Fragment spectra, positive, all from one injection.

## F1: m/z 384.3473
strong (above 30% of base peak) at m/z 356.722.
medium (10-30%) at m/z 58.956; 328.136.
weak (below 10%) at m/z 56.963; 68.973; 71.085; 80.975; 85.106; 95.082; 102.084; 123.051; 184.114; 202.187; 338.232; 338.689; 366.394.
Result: Tentative composition C23H46NO3+. Some main peaks are unassigned, so the spectrum may be mixed. Retention time: 38.2 min.

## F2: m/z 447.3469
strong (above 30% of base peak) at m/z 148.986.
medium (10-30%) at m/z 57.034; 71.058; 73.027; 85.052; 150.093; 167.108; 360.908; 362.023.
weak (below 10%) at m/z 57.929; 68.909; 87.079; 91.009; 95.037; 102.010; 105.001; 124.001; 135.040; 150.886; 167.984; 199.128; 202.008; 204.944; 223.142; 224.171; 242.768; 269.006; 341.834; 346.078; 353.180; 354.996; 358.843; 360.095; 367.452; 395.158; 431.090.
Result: Tentative composition C28H47O4+. Some main peaks are unassigned, so the spectrum may be mixed. Retention time: 38.2 min.

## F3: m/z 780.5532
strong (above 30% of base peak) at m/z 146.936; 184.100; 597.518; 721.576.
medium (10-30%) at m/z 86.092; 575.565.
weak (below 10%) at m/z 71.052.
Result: Probably PC 34:2, C42H80NO8P, as [M+Na]+. This ion alone may not settle the call. Retention time: 38.2 min.
Fragment ions: 597.518 = C38H70NaO3+

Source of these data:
Source: Homo sapiens
Mass spectrometer: Orbitrap Eclipse
Run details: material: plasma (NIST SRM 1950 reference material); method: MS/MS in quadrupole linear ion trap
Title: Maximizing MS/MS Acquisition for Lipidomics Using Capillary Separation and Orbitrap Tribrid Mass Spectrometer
